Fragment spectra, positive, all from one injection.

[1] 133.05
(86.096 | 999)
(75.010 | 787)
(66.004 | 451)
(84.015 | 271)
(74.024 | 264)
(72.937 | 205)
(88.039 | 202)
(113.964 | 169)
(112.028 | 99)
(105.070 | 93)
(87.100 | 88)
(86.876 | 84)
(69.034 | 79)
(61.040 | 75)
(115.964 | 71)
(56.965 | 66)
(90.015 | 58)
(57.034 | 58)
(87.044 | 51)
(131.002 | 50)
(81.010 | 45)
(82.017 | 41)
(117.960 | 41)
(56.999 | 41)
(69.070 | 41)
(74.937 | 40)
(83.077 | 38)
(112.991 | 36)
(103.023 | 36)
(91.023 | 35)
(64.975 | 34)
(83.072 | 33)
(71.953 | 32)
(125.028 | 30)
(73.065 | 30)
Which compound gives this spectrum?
Small ions: 88.039 C3H6NO2+, 87.044 C4H7O2+, 74.024 C2H4NO2+, 57.034 C3H5O+. Retention 90 s.

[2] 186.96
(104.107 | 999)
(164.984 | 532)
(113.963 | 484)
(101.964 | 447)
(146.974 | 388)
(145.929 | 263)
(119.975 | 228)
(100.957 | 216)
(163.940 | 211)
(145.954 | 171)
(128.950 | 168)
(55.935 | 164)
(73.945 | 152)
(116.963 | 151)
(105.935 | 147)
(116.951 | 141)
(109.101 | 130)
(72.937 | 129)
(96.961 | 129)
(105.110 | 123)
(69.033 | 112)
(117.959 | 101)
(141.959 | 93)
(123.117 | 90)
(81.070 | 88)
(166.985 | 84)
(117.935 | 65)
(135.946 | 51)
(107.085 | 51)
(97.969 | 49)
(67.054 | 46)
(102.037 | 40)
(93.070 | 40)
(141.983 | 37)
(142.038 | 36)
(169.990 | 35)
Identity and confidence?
Reads as inorganic or metal-containing ion. Retention 93 s.

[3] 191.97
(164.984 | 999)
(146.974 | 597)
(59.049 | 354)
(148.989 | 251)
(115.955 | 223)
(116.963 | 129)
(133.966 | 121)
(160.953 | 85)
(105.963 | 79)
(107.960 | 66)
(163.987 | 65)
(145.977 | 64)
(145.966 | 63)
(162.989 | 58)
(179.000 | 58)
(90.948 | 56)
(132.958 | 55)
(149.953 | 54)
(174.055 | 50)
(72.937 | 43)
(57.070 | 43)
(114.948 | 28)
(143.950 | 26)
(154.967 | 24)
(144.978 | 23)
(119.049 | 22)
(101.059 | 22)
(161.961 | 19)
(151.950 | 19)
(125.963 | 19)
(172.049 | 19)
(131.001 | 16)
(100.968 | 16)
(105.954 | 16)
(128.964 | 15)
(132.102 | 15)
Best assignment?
Reads as inorganic or metal-containing ion. Retention 93 s.

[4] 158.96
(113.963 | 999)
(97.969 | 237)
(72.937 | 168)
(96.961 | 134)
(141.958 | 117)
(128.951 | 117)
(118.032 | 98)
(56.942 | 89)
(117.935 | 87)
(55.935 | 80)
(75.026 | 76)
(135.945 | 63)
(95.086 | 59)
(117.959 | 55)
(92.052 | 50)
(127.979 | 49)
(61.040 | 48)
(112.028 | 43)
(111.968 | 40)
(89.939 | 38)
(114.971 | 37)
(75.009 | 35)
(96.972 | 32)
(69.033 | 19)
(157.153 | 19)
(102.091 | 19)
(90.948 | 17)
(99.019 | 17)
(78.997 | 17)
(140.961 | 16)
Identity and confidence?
Reads as inorganic or metal-containing ion. Retention 92 s.

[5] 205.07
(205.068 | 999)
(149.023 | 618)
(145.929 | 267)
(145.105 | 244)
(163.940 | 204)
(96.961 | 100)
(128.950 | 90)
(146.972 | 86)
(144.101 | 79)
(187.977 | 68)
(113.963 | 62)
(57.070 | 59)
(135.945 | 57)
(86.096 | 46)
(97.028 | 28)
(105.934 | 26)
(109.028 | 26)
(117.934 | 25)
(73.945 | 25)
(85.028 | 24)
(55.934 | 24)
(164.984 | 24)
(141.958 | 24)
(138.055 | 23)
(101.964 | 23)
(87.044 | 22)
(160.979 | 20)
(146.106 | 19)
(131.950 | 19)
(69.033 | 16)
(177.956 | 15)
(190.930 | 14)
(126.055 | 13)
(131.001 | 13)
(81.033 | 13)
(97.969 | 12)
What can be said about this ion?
Small ions: 57.070 C4H9+. Retention 94 s.

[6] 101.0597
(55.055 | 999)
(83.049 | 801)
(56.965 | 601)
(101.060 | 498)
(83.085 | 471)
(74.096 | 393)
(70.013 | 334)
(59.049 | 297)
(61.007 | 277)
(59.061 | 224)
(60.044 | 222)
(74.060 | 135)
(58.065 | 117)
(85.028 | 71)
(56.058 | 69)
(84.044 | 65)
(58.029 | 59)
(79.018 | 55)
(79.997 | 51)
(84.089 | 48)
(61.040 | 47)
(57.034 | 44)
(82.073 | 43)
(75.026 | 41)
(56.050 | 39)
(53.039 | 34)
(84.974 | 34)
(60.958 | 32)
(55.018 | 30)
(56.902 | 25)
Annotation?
Small ions: 60.044 C2H6NO+, 59.061 C2H7N2+, 59.049 C3H7O+, 58.029 C2H4NO+, 55.055 C4H7+. Retention 94 s.

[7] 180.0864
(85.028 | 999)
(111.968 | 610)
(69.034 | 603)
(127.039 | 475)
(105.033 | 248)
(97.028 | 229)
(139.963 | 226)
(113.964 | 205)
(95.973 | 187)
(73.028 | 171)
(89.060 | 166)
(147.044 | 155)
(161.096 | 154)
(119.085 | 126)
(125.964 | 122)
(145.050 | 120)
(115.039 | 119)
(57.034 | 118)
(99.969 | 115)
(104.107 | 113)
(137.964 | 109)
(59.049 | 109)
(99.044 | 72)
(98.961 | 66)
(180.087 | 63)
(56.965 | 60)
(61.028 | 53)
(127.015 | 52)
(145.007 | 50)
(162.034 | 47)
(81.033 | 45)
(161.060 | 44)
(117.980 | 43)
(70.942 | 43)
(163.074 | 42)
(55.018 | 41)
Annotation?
Small ions: 104.107 C5H14NO+, 89.060 C4H9O2+, 73.028 C3H5O2+, 61.028 C2H5O2+, 59.049 C3H7O+, 57.034 C3H5O+. Retention 98 s.

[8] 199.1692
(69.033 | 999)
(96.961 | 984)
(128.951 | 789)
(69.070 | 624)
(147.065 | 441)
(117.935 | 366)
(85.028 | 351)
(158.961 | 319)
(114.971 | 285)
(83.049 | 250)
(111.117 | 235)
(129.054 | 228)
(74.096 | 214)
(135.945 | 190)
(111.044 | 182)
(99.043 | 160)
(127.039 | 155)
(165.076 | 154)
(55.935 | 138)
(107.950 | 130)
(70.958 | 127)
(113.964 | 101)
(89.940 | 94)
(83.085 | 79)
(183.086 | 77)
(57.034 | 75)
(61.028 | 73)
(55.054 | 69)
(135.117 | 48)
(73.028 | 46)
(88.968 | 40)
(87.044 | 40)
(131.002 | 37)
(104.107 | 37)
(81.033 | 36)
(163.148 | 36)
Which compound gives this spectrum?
Small ions: 111.117 C8H15+, 83.085 C6H11+, 69.070 C5H9+, 61.028 C2H5O2+, 57.034 C3H5O+, 55.054 C4H7+. Retention 96 s.

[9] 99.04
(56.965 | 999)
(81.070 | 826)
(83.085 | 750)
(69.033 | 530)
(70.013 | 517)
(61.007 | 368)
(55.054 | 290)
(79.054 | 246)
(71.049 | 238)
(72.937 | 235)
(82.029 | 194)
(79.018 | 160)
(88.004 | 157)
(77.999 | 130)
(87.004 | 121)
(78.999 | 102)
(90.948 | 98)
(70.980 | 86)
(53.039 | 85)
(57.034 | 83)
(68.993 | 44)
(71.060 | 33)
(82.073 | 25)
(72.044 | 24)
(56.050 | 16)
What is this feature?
Unassigned. Retention 91 s.

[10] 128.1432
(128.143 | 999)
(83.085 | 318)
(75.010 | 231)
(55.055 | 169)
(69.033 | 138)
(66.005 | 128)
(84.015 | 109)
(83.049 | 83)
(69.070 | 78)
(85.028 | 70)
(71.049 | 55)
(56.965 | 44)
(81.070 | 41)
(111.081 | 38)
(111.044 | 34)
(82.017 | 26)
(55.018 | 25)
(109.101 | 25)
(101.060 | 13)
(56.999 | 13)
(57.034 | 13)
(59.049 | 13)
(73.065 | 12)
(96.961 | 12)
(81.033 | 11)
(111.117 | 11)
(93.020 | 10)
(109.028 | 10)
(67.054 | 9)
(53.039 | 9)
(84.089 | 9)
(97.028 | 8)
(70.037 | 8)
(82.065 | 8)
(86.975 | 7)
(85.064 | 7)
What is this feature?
Small ions: 83.085 C6H11+, 69.070 C5H9+, 55.055 C4H7+. Retention 92 s.

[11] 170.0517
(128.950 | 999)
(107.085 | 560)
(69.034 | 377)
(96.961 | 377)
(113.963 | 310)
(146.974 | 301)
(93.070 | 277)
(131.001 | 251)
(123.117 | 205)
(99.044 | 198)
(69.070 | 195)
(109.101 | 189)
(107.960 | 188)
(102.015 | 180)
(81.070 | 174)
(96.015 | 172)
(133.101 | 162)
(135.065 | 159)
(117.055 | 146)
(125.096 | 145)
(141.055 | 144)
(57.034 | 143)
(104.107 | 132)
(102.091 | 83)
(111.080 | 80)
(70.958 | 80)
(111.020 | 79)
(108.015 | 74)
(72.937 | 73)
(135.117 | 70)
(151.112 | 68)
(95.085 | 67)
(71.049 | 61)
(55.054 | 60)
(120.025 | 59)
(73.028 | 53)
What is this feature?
Small ions: 73.028 C3H5O2+. Retention 95 s.

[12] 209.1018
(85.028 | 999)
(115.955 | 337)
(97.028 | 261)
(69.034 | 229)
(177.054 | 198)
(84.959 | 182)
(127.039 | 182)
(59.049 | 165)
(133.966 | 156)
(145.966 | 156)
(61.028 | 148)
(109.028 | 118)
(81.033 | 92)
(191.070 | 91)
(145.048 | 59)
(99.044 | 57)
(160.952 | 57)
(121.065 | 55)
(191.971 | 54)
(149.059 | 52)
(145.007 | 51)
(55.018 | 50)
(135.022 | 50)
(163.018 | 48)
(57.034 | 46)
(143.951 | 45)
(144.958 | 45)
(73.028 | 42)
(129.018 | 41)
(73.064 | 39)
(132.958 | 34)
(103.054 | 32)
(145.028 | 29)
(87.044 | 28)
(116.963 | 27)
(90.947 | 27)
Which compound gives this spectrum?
Small ions: 61.028 C2H5O2+, 59.049 C3H7O+, 55.018 C3H3O+. Retention 97 s.

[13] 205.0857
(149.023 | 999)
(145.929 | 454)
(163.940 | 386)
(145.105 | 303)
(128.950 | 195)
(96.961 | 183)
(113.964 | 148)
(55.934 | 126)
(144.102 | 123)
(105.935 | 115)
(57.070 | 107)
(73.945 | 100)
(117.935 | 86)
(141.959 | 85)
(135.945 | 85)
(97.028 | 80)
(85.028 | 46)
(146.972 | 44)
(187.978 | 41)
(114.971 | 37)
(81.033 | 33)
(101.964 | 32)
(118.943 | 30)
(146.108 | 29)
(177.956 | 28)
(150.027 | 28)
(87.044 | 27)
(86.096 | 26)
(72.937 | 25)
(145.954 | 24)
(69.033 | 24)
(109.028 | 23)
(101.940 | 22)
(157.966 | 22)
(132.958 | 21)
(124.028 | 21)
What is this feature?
Small ions: 57.070 C4H9+. Retention 96 s.

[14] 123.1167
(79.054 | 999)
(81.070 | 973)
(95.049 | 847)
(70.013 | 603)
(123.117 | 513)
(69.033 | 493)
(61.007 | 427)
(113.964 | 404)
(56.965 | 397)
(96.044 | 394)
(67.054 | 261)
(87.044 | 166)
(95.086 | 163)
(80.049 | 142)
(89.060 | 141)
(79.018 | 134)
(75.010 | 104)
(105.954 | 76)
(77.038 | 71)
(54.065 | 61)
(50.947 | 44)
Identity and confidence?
Not annotated. Retention 91 s.

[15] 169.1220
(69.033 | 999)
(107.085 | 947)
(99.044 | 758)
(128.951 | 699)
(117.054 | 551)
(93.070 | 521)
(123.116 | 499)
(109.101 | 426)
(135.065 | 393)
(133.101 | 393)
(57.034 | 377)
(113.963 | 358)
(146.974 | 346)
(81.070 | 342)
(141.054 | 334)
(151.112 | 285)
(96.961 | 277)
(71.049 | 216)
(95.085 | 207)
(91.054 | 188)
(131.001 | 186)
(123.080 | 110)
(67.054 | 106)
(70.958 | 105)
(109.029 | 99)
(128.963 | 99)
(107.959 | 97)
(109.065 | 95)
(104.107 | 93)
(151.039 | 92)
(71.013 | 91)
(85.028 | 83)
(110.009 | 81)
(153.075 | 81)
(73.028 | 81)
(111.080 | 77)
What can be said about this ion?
Small ions: 73.028 C3H5O2+, 71.013 C3H3O2+, 57.034 C3H5O+. Retention 88 s.

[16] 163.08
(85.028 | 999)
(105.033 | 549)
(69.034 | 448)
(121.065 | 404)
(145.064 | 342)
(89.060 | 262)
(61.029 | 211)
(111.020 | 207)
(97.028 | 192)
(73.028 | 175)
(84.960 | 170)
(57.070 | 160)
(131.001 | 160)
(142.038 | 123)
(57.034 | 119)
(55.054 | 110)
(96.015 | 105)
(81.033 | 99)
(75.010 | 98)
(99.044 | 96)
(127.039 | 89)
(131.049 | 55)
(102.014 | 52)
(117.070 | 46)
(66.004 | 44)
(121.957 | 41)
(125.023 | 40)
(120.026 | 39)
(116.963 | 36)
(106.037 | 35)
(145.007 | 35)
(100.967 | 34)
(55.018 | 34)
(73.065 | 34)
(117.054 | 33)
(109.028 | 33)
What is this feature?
Small ions: 89.060 C4H9O2+, 73.028 C3H5O2+, 61.029 C2H5O2+, 57.070 C4H9+, 57.034 C3H5O+, 55.054 C4H7+. Retention 93 s.

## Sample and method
Organisms in the study include: Bacteria, Fungi
MS platform: Q Exactive Plus
Study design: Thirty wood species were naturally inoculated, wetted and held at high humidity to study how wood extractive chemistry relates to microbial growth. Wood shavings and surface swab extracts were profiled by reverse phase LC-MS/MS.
Run details: extract: ethanol swab extract; material: surface swab extract (ethanol) of wetted wood coupon; method: reverse phase LC-MS/MS, Q Exactive Plus
Title: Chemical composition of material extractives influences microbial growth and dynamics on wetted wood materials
Tags: metabolomics, built environment, wood
